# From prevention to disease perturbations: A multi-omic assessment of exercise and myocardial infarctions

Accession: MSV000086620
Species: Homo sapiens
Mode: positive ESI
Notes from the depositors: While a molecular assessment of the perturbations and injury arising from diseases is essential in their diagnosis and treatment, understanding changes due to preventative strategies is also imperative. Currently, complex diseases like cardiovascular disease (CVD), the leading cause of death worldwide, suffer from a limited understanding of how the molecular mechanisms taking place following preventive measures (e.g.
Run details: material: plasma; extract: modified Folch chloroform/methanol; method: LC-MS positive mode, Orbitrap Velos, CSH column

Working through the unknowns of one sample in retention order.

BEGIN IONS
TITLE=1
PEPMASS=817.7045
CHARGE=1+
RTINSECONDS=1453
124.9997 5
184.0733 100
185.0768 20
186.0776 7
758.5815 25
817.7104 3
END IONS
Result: Ion formula probably C47H96N2O6P+. What was isolated is the M+2 isotope of that ion. Confidence 0.55.

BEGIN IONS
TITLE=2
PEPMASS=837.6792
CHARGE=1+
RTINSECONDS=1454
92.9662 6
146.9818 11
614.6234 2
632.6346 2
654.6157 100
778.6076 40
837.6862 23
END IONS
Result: Probably SM 42:1;O2, C47H95N2O6P, as [M+Na]+. Confidence 0.83.
Fragment ions: 146.9818 = C2H5NaO4P+; 778.6076 = C44H86NNaO6P+; 837.6862 = C47H95N2NaO6P+ (precursor)

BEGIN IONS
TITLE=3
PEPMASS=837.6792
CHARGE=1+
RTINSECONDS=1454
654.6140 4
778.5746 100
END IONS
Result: Composition C47H95N2NaO6P+; not identified further. A better scan would help confirm this. Some main peaks are unassigned, so the spectrum may be mixed.

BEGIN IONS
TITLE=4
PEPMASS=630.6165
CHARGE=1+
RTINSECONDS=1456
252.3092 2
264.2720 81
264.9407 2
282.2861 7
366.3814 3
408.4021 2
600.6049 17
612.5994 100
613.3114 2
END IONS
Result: Ion formula probably C42H80NO2+. A better scan would help confirm this.

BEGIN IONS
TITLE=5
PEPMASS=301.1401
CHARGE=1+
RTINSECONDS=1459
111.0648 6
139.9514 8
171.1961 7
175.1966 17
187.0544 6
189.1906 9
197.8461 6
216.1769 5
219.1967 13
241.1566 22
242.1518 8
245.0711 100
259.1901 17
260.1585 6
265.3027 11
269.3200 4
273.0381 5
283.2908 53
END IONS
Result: Ion formula probably C16H22NaO4+. A better scan would help confirm this.

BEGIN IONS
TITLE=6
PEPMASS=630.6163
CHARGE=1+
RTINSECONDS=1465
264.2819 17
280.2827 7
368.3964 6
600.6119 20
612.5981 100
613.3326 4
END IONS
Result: Ion formula probably C42H80NO2+. A better scan would help confirm this.

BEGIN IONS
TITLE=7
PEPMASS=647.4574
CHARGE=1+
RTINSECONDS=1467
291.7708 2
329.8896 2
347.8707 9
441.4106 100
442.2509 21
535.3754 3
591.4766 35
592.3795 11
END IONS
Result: Composition C42H64O3P+; not identified further. A better scan would help confirm this.

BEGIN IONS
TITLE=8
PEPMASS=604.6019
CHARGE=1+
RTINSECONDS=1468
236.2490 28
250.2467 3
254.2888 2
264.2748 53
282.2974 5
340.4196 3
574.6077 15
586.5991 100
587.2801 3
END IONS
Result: Composition C40H78NO2+; not identified further. A better scan would help confirm this.

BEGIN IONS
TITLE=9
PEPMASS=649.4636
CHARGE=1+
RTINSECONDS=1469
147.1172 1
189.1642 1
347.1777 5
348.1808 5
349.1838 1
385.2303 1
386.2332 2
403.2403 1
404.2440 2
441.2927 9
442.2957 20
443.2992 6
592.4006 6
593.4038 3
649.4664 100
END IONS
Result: Ion formula probably C42H64O3P+. What was isolated is the M+2 isotope of that ion.

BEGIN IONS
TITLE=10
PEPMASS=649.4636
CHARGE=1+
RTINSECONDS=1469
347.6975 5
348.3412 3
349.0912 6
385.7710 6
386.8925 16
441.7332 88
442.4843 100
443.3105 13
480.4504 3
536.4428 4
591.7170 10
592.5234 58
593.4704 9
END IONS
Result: Composition C42H64O3P+; not identified further. What was isolated is the M+2 isotope of that ion.

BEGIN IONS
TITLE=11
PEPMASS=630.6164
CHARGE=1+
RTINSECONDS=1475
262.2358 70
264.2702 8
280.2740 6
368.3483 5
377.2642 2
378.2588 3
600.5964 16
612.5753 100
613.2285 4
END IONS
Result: Composition C42H80NO2+; not identified further. A better scan would help confirm this. Some main peaks are unassigned, so the spectrum may be mixed.

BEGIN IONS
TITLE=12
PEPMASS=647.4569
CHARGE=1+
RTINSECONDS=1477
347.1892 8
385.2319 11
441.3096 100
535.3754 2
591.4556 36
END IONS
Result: Composition C42H64O3P+; not identified further. A better scan would help confirm this. Some main peaks are unassigned, so the spectrum may be mixed.

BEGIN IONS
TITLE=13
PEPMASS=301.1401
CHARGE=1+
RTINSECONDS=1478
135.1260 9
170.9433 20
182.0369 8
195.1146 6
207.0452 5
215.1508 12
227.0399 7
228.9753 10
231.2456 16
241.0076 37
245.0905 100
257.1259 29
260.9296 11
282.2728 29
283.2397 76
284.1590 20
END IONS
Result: Ion formula probably C16H22NaO4+. A better scan would help confirm this.

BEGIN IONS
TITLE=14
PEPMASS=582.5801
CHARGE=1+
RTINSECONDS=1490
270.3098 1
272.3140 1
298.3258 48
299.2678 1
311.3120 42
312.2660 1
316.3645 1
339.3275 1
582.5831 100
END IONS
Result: Composition C37H76NO3+; not identified further. A better scan would help confirm this.

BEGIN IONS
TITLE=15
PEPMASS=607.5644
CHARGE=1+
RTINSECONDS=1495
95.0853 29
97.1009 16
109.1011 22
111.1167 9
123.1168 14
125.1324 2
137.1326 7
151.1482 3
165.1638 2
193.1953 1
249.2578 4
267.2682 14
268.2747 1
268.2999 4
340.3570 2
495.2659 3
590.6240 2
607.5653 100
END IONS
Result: Composition C39H75O4+; not identified further. Likely class: Glycerolipids. Confidence 1.00.
Fragment ions: 95.0853 = C7H11+; 97.1009 = C7H13+; 109.1011 = C8H13+; 111.1167 = C8H15+; 123.1168 = C9H15+; 125.1324 = C9H17+; 137.1326 = C10H17+; 151.1482 = C11H19+; 165.1638 = C12H21+; 193.1953 = C14H25+; 249.2578 = C18H33+; 267.2682 = C18H35O+; 607.5653 = C39H75O4+ (precursor)
